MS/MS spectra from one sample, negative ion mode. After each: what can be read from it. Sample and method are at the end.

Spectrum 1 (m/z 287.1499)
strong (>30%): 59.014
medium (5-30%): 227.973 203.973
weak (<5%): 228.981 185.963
Tentative composition C14H23O6-. Confidence 0.57. The spectrum may be mixed. RT = 20.3 min Energy setting: 30.
Peak assignments: 59.014 = C2H3O2-

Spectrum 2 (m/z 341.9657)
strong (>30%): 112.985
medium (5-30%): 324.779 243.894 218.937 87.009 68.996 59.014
No confident match or formula. The spectrum may be mixed. RT = 20.3 min Energy setting: 30.

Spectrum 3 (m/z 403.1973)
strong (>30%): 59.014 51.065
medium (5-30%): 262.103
Ion formula C19H31O9-; adduct and structure open. A better scan would help confirm this. Confidence 0.98. The spectrum may be mixed. RT = 20.3 min Energy setting: 30.
Peak assignments: 59.014 = C2H3O2-

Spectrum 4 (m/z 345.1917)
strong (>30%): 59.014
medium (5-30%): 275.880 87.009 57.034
Tentative composition C17H29O7-. Confidence 0.72. The spectrum may be mixed. RT = 20.3 min Energy setting: 30.
Peak assignments: 57.034 = C3H5O-; 59.014 = C2H3O2-; 87.009 = C3H3O3-

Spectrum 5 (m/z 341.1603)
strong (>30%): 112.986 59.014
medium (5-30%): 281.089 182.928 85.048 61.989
Tentative composition C17H25O7-. This ion alone may not settle the call. Much of the strong signal is not assigned to this ion. The spectrum may be mixed. RT = 20.3 min Energy setting: 30.

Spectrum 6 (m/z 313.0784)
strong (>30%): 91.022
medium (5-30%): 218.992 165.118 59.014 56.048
Tentative formulas, best first: C11H21O6S2- 0.30. The spectrum may be mixed. RT = 20.3 min Energy setting: 30.

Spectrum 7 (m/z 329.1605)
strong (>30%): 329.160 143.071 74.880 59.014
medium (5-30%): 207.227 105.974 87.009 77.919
Tentative composition C16H25O7-. A better scan would help confirm this. Confidence 0.81. The spectrum may be mixed. RT = 20.3 min Energy setting: 30.
Peak assignments: 59.014 = C2H3O2-; 87.009 = C3H3O3-; 143.071 = C7H11O3- (loss of C9H14O4); 329.160 = C16H25O7- (precursor)

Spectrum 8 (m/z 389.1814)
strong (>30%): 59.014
Tentative composition C18H29O9-. Confidence 0.67. The spectrum may be mixed. RT = 20.3 min Energy setting: 30.
Peak assignments: 59.014 = C2H3O2-

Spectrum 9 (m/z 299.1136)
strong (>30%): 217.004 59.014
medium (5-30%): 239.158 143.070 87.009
Tentative composition C14H19O7-. A better scan would help confirm this. The spectrum may be mixed. RT = 20.3 min Energy setting: 30.

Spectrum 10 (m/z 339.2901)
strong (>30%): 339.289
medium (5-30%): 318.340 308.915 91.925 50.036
Tentative composition C21H39O3-. The spectrum may be mixed. RT = 20.3 min Energy setting: 30.

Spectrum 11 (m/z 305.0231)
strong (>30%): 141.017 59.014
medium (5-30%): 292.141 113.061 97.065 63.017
Likely salt cluster ion: C8H12O8Na3-. Confidence 0.97. The spectrum may be mixed. RT = 20.3 min Energy setting: 30.

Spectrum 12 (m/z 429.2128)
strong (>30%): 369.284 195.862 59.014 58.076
Tentative composition C21H33O9-. This ion alone may not settle the call. Much of the strong signal is not assigned to this ion. The spectrum may be mixed. RT = 20.3 min Energy setting: 30.

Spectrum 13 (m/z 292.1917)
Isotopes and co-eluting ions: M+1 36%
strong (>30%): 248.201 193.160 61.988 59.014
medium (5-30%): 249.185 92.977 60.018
Tentative composition C17H26NO3-. A better scan would help confirm this. Confidence 0.78. RT = 20.3 min Energy setting: 30.
Peak assignments: 59.014 = C2H3O2-; 193.160 = C13H21O- (loss of C4H5NO2); 248.201 = C16H26NO- (loss of CO2)

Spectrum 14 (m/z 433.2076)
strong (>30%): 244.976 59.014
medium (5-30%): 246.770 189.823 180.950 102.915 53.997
Ion formula C20H33O10-; adduct and structure open. A better scan would help confirm this. Much of the strong signal is not assigned to this ion. The spectrum may be mixed. RT = 20.3 min Energy setting: 30.

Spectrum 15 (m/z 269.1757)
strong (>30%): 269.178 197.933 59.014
Ion formula C15H25O4-; adduct and structure open. A better scan would help confirm this. Confidence 0.95. The spectrum may be mixed. RT = 20.3 min Energy setting: 30.
Peak assignments: 59.014 = C2H3O2-; 269.178 = C15H25O4- (precursor)

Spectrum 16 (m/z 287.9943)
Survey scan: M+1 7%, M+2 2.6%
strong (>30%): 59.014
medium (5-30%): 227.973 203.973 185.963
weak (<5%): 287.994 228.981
Neutral losses: C2H4O2 to 227.973. Tentative formulas, best first: C8H8N3O5P2- 0.67; C6H11NO8PS- 0.25. The first would be C8H9N3O5P2 as [M-H]-. If C8H8N3O5P2-: main product ions: 227.973 C6H4N3O3P2-, 203.973 C4H4N3O3P2-, 59.014 C2H3O2-. RT = 20.3 min Energy setting: 30.

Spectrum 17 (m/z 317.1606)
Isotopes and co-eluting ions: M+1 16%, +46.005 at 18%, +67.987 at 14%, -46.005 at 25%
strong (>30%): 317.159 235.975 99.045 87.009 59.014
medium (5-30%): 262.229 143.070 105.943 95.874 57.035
Tentative composition C15H25O7-. Confidence 0.84. RT = 20.3 min Energy setting: 30.
Peak assignments: 57.035 = C3H5O-; 59.014 = C2H3O2-; 87.009 = C3H3O3-; 99.045 = C5H7O2-; 317.159 = C15H25O7- (precursor)

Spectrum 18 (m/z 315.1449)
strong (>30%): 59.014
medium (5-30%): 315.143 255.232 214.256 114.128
Ion formula C15H23O7-; adduct and structure open. A better scan would help confirm this. Confidence 0.93. The spectrum may be mixed. RT = 20.3 min Energy setting: 30.
Peak assignments: 59.014 = C2H3O2-; 315.143 = C15H23O7- (precursor)

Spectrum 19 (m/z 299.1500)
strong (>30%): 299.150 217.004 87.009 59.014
Tentative composition C15H23O6-. A better scan would help confirm this. Confidence 0.71. The spectrum may be mixed. RT = 20.3 min Energy setting: 30.
Peak assignments: 59.014 = C2H3O2-; 87.009 = C3H3O3-; 299.150 = C15H23O6- (precursor)

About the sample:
Organism or sample type: Caenorhabditis elegans
Acquired on: Thermo Orbitrap ID-X Tribrid
Medium: NGM plates with OP50, 51 mM NaCl
Time: day 1 adult
Method: negative mode lipidomics, C18
Material: whole worms (day 1 adults)
Genotype: wild type
Sample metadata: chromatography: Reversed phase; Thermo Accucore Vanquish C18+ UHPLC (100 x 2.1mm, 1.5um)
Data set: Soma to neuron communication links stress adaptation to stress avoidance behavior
